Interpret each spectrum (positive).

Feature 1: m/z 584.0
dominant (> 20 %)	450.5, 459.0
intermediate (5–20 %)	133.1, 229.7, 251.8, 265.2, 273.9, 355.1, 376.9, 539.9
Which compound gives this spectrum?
Likely inorganic or metal-containing ion. Eluted at 43.8 min.

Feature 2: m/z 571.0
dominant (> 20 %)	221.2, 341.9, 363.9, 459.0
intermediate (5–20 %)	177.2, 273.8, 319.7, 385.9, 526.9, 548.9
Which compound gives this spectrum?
Likely inorganic or metal-containing ion. Eluted at 43.9 min.

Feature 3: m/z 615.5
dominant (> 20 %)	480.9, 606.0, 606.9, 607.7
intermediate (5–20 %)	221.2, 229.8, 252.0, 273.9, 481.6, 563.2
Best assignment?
Likely inorganic or metal-containing ion. Eluted at 44.9 min.

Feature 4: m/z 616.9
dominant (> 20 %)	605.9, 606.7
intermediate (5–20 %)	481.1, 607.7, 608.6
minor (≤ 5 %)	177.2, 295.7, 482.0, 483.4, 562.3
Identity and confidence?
Likely inorganic or metal-containing ion. Eluted at 45.2 min.

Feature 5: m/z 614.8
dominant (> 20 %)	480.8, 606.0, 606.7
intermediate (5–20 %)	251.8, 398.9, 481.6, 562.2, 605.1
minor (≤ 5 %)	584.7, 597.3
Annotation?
Likely inorganic or metal-containing ion. Eluted at 45.8 min.

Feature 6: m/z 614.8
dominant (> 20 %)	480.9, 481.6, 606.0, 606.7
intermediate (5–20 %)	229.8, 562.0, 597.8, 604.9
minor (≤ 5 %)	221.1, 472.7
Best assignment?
Likely inorganic or metal-containing ion. Eluted at 45.9 min.

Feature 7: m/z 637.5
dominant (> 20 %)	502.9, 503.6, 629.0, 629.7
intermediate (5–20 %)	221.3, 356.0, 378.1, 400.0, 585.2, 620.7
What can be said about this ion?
Likely inorganic or metal-containing ion. Eluted at 46.4 min.

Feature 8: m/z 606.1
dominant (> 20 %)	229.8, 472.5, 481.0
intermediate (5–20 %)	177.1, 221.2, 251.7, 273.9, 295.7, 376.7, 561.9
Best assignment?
Likely inorganic or metal-containing ion. Eluted at 46.4 min.

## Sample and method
Organism or sample type: Natrarchaeobius haloalkaliphilus
Instrument: LTQ XL
Preparation in this study: Freeze-dried biomass extracted by modified Bligh-Dyer, redissolved in hexane:isopropanol:water, analysed by normal-phase HPLC-ion trap MS (LTQ XL).
Material: archaeal biomass lipid extract
Setting: hypersaline lake isolate
Dataset: Lipidome of archaea From Hypersaline Lakes2
Repository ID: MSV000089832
